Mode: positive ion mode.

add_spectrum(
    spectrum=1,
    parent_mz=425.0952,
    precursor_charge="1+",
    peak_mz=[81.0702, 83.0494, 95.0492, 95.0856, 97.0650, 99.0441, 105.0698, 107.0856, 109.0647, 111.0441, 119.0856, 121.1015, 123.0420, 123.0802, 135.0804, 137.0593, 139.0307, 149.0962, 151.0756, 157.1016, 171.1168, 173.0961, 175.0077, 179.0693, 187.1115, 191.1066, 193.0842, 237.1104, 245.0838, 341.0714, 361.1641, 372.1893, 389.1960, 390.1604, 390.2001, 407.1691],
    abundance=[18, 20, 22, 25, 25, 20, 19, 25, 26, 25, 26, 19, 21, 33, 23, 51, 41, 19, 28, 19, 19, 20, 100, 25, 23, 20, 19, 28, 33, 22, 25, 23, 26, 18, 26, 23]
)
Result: Small ions: 171.1168 C13H15+, 157.1016 C12H13+, 151.0756 C9H11O2+, 149.0962 C10H13O+, 135.0804 C9H11O+, 119.0856 C9H11+, 111.0441 C6H7O2+, 109.0647 C7H9O+, 107.0856 C8H11+, 105.0698 C8H9+, 99.0441 C5H7O2+, 97.0650 C6H9O+, 95.0856 C7H11+, 95.0492 C6H7O+, 83.0494 C5H7O+, 81.0702 C6H9+. It comes off at 6.9 min.

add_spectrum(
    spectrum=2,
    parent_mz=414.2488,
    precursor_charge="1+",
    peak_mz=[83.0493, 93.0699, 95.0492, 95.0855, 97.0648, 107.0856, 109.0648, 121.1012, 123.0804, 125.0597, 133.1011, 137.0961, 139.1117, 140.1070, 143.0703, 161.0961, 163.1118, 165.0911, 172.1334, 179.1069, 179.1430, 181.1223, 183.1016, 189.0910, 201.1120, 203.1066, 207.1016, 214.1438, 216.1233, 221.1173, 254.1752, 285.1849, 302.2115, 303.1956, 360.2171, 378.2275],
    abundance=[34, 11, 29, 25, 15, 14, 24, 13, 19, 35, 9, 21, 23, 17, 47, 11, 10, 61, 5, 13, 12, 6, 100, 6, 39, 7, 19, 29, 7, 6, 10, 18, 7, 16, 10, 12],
    annotation=["C5H7O+", "C7H9+", "C6H7O+", "C7H11+", "C6H9O+", "C8H11+", "C7H9O+", "", "", "C7H9O2+", "C10H13+", "C9H13O+", "C9H15O+", "C8H14NO+", "C7H11O3+", "C11H13O+", "C11H15O+", "C10H13O2+", "C9H18NO2+", "C11H15O2+", "C12H19O+", "C11H17O2+", "C10H15O3+", "C12H13O2+", "C10H17O4+", "C13H15O2+", "C12H15O3+", "C11H20NO3+", "C10H18NO4+", "C13H17O3+", "C14H24NO3+", "C19H25O2+", "C19H28NO2+", "C19H27O3+", "C21H30NO4+", "C21H32NO5+"]
)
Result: Ion C21H36NO7+, likely [M+H]+ of C21H35NO7; structure open. It comes off at 7.0 min.

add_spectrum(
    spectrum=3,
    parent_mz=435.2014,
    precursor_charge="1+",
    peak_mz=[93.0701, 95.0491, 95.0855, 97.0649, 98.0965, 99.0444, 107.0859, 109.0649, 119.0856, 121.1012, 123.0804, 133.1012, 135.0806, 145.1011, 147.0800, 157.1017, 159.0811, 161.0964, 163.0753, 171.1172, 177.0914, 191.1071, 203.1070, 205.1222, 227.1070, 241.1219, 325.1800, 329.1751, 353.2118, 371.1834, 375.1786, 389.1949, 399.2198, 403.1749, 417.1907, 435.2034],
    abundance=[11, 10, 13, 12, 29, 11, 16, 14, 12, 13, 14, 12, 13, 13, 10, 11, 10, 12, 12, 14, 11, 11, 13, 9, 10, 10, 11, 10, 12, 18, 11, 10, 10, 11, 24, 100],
    annotation=["C7H9+", "C6H7O+", "C7H11+", "C6H9O+", "", "C5H7O2+", "C8H11+", "C7H9O+", "C9H11+", "", "", "C10H13+", "C9H11O+", "C11H13+", "C10H11O+", "C12H13+", "C11H11O+", "C11H13O+", "C10H11O2+", "C13H15+", "C11H13O2+", "C12H15O2+", "C13H15O2+", "C13H17O2+", "C15H15O2+", "C16H17O2+", "C21H25O3+", "C20H25O4+", "", "", "", "C22H29O6+", "", "C22H27O7+", "C23H29O7+", "precursor"]
)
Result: Tentative composition C23H31O8+. It comes off at 7.0 min.

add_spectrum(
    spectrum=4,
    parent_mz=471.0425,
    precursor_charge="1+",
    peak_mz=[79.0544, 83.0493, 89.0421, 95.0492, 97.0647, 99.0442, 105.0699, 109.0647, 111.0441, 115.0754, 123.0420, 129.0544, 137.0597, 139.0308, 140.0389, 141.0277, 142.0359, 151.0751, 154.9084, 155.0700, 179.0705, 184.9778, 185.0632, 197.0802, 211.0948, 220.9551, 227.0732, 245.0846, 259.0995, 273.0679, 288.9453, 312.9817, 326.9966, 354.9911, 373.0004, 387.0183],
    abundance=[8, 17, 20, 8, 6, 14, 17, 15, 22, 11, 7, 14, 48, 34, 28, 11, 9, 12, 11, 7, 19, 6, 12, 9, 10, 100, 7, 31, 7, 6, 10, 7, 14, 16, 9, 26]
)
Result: Small ions: 155.0700 C8H11O3+, 129.0544 C6H9O3+, 115.0754 C6H11O2+, 111.0441 C6H7O2+, 109.0647 C7H9O+, 105.0699 C8H9+, 99.0442 C5H7O2+, 97.0647 C6H9O+, 95.0492 C6H7O+, 83.0493 C5H7O+, 79.0544 C6H7+. It comes off at 7.1 min.

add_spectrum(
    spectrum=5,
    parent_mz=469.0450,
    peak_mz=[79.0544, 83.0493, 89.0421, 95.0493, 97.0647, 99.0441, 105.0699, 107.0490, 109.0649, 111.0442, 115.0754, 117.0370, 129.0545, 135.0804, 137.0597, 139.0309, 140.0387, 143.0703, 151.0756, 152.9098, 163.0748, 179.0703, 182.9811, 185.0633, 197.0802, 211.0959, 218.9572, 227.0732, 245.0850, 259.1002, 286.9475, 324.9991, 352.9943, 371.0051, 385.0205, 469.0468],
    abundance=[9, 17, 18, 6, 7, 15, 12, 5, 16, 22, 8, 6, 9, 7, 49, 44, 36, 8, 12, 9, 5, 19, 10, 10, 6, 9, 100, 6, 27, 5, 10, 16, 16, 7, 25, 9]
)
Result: Small ions: 151.0756 C9H11O2+, 143.0703 C7H11O3+, 135.0804 C9H11O+, 129.0545 C6H9O3+, 115.0754 C6H11O2+, 111.0442 C6H7O2+, 109.0649 C7H9O+, 107.0490 C7H7O+, 105.0699 C8H9+, 99.0441 C5H7O2+, 97.0647 C6H9O+, 95.0493 C6H7O+, 83.0493 C5H7O+, 79.0544 C6H7+. It comes off at 7.1 min.

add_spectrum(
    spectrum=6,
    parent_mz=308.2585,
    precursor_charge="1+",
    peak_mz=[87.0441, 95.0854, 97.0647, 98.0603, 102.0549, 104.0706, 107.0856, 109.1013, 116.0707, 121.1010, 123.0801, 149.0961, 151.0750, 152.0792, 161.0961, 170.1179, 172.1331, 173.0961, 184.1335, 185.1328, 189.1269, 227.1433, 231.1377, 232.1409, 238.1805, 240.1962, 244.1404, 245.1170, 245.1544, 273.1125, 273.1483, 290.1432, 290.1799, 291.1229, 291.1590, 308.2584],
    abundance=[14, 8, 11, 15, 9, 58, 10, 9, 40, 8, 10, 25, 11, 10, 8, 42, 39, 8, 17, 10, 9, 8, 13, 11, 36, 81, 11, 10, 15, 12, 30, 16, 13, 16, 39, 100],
    annotation=["C4H7O2+", "C7H11+", "C6H9O+", "C5H8NO+", "C4H8NO2+", "C4H10NO2+", "C8H11+", "C8H13+", "C5H10NO2+", "", "", "C10H13O+", "C9H11O2+", "", "C11H13O+", "C9H16NO2+", "C9H18NO2+", "", "C10H18NO2+", "", "", "", "", "", "C14H24NO2+", "C14H26NO2+", "", "", "", "", "", "", "", "", "", "precursor"]
)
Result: Tentative composition C19H34NO2+. It comes off at 7.1 min.

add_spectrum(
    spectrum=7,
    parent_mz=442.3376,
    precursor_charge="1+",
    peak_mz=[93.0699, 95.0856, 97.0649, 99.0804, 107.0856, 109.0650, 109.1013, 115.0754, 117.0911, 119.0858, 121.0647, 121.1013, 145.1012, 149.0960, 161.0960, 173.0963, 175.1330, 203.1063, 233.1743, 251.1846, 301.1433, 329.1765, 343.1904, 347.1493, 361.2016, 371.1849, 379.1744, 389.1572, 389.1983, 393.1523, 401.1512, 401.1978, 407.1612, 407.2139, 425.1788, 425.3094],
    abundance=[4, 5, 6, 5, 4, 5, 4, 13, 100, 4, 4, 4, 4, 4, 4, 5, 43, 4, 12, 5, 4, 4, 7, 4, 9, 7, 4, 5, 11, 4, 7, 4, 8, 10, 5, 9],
    annotation=["C7H9+", "C7H11+", "C6H9O+", "C6H11O+", "C8H11+", "C7H9O+", "C8H13+", "C6H11O2+", "C6H13O2+", "", "", "", "", "", "C11H13O+", "C12H13O+", "C9H19O3+", "C13H15O2+", "C12H25O4+", "C12H27O5+", "", "", "", "", "", "", "", "", "", "", "", "", "", "", "", ""]
)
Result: Tentatively PPG (7), CC(O)COC(C)COC(C)COC(C)COC(C)COC(C)COC(C)CO (C21H44O8, [M+NH4]+). Likely class: Organooxygen compounds. It comes off at 7.1 min.
Chance of each structure for C21H44O8 [M+NH4]+: PPG (7), CC(O)COC(C)COC(C)COC(C)COC(C)COC(C)COC(C)CO 0.69; CC(O)COCC(C)OCC(C)OCC(C)OCC(C)OCC(C)OCC(C)O 0.04; none of these 0.27

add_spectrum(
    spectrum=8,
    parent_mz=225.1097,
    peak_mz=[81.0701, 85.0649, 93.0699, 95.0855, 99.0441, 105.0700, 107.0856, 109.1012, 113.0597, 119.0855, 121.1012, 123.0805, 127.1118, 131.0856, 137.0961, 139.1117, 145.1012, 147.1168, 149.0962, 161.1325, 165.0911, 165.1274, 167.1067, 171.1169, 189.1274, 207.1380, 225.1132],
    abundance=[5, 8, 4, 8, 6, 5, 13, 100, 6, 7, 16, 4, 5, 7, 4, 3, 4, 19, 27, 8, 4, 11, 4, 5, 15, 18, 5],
    annotation=["C6H9+", "C5H9O+", "C7H9+", "C7H11+", "C5H7O2+", "C8H9+", "C8H11+", "C8H13+", "C6H9O2+", "C9H11+", "", "", "C8H15O+", "C10H11+", "", "", "", "", "C10H13O+", "", "", "", "C10H15O2+", "", "", "", ""]
)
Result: Tentative composition C10H18NaO4+. It comes off at 7.1 min.

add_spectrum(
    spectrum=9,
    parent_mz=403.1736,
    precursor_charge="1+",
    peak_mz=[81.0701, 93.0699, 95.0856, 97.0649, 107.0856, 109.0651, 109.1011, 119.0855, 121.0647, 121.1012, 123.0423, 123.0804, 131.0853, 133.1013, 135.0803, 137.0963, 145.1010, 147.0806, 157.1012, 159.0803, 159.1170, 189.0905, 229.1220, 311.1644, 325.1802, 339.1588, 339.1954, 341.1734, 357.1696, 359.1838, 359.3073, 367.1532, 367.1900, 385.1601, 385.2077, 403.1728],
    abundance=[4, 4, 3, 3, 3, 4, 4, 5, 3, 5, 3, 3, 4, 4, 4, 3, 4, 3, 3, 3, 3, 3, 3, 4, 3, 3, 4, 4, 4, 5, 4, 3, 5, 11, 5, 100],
    annotation=["C6H9+", "C7H9+", "C7H11+", "C6H9O+", "C8H11+", "C7H9O+", "C8H13+", "C9H11+", "C8H9O+", "", "C5H8NaO2+", "", "C10H11+", "C10H13+", "C9H11O+", "C9H13O+", "C11H13+", "C10H11O+", "C12H13+", "C11H11O+", "C12H15+", "C12H13O2+", "C15H17O2+", "C20H23O3+", "", "", "", "C19H26NaO4+", "", "C19H28NaO5+", "", "", "", "", "", "precursor"]
)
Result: Tentative composition C20H28NaO7+. It comes off at 7.1 min.

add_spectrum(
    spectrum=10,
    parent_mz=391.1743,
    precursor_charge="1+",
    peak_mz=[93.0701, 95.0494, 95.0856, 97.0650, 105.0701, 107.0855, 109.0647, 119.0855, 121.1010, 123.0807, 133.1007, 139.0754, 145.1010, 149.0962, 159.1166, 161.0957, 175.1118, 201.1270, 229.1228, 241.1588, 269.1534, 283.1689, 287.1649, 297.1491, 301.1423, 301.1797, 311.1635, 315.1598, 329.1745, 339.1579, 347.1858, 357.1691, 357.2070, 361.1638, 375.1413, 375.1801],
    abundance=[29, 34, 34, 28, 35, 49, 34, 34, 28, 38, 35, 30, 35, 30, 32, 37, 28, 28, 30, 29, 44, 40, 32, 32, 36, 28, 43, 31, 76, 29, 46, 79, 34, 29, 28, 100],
    annotation=["C7H9+", "C6H7O+", "C7H11+", "C6H9O+", "C8H9+", "C8H11+", "C7H9O+", "C9H11+", "", "", "C10H13+", "C8H11O2+", "C11H13+", "C10H13O+", "C12H15+", "C11H13O+", "C12H15O+", "C14H17O+", "C15H17O2+", "C17H21O+", "C18H21O2+", "C19H23O2+", "C18H23O3+", "C19H21O3+", "", "C19H25O3+", "C20H23O3+", "C19H23O4+", "C20H25O4+", "", "C20H27O5+", "", "", "C20H25O6+", "", ""]
)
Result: Tentative composition C21H27O7+. It comes off at 7.1 min.

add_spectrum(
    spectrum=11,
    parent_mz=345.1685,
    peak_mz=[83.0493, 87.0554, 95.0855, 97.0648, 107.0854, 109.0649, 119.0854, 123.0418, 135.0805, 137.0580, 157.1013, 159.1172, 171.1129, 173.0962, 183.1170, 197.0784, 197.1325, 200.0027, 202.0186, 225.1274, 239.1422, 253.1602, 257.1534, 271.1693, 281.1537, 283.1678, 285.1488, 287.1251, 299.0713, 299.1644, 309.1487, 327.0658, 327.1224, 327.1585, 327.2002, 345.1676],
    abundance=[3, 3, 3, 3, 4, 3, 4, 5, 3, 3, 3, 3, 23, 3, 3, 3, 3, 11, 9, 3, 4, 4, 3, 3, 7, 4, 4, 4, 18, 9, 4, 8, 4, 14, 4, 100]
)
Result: Mass differences fit H2O to 327.1585, C2H2O3 to 271.1693. Small ions: 171.1129 C8H15N2O2+, 159.1172 C12H15+, 157.1013 C12H13+, 135.0805 C9H11O+, 119.0854 C9H11+, 109.0649 C7H9O+, 107.0854 C8H11+, 97.0648 C6H9O+, 95.0855 C7H11+, 87.0554 C3H7N2O+, 83.0493 C5H7O+. It comes off at 7.3 min.

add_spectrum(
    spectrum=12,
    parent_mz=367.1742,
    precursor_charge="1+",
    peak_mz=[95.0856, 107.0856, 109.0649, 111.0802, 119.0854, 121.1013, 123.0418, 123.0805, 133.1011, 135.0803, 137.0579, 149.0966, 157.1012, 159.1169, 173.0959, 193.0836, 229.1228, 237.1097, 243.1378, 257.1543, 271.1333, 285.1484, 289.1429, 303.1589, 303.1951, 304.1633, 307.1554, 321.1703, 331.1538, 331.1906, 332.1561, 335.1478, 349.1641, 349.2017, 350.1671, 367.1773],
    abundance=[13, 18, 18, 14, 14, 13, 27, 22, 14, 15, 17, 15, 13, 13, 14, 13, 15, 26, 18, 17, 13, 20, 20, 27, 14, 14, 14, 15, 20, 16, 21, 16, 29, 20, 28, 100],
    annotation=["C7H11+", "C8H11+", "C7H9O+", "C7H11O+", "C9H11+", "", "", "", "C10H13+", "C9H11O+", "", "C10H13O+", "C12H13+", "C12H15+", "C12H13O+", "", "C15H17O2+", "", "C16H19O2+", "C17H21O2+", "C17H19O3+", "C18H21O3+", "C17H21O4+", "C18H23O4+", "", "", "C17H23O5+", "C18H25O5+", "C19H23O5+", "", "", "", "C19H25O6+", "", "", "precursor"]
)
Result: Tentative composition C19H27O7+. It comes off at 7.3 min.

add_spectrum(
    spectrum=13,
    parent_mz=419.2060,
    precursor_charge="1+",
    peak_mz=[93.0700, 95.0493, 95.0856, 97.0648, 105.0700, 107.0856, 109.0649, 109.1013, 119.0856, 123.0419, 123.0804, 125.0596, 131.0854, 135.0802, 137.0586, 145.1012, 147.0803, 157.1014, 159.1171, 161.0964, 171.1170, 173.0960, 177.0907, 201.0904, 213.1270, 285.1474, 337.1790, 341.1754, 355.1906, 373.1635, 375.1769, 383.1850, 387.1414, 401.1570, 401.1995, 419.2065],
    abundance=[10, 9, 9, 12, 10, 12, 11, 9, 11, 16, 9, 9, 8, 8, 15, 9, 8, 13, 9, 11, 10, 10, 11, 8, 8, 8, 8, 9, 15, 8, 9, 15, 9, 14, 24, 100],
    annotation=["C7H9+", "C6H7O+", "C7H11+", "C6H9O+", "C8H9+", "C8H11+", "C7H9O+", "C8H13+", "C9H11+", "", "", "C7H9O2+", "C10H11+", "C9H11O+", "", "C11H13+", "C10H11O+", "C12H13+", "C12H15+", "C11H13O+", "C13H15+", "C12H13O+", "C11H13O2+", "C13H13O2+", "C15H17O+", "", "C22H25O3+", "C21H25O4+", "C22H27O4+", "C21H25O6+", "", "C23H27O5+", "", "", "", "precursor"]
)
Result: Tentative composition C23H31O7+. It comes off at 7.3 min.

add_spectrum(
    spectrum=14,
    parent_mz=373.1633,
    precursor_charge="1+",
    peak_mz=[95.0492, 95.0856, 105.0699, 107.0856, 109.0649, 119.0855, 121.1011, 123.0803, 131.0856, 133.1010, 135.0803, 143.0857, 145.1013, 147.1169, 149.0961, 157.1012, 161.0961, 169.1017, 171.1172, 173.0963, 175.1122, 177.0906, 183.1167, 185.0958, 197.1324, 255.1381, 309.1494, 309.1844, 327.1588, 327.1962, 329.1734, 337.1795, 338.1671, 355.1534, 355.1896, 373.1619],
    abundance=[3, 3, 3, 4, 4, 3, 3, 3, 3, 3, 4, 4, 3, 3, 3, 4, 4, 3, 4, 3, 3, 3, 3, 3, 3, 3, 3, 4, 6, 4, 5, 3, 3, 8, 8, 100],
    annotation=["C6H7O+", "C7H11+", "C8H9+", "C8H11+", "C7H9O+", "C9H11+", "", "", "C10H11+", "C10H13+", "C9H11O+", "C11H11+", "C11H13+", "C11H15+", "C10H13O+", "C12H13+", "C11H13O+", "C13H13+", "C13H15+", "C12H13O+", "C12H15O+", "C11H13O2+", "C14H15+", "C13H13O+", "C15H17+", "C17H19O2+", "", "", "", "", "C18H26NaO4+", "", "", "", "", "precursor"]
)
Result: Ion C19H26NaO6+, likely [M+Na]+ of C19H26O6; structure open. This ion alone may not settle the call. It comes off at 7.3 min.

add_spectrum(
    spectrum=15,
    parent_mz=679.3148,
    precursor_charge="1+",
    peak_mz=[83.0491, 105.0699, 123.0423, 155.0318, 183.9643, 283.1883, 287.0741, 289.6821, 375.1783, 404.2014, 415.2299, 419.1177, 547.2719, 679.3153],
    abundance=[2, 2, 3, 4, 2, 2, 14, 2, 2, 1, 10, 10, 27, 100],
    annotation=["C5H7O+", "C8H9+", "C5H8NaO2+", "C5H8NaO4+", "", "C14H28NaO4+", "C10H16NaO8+", "", "", "", "C19H36NaO8+", "C15H24NaO12+", "C24H44NaO12+", "precursor"]
)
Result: Ion C29H52NaO16+, likely [M+Na]+ of C29H52O16; structure open. It comes off at 7.4 min.

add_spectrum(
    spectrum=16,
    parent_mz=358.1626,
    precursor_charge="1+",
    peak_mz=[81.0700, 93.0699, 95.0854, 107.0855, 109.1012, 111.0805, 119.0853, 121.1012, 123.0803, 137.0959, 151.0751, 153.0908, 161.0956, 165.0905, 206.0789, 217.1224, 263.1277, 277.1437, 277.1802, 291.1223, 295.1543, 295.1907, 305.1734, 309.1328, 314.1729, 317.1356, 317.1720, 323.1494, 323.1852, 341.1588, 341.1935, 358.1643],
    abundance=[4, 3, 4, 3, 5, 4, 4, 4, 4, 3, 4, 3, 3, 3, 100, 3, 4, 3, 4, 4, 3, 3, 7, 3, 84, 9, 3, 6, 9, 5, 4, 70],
    annotation=["", "", "", "", "C8H13+", "", "", "", "", "", "", "", "", "", "C9H13NNaO3+", "", "", "", "C17H25O3+", "", "", "", "", "", "C17H25NNaO3+", "C16H22NaO5+", "", "", "", "", "", "precursor"]
)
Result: Ion C18H25NNaO5+, likely [M+Na]+ of C18H25NO5; structure open. It comes off at 7.5 min.

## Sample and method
Source given for the study: environmental samples
Mass spectrometer: Q Exactive
Sample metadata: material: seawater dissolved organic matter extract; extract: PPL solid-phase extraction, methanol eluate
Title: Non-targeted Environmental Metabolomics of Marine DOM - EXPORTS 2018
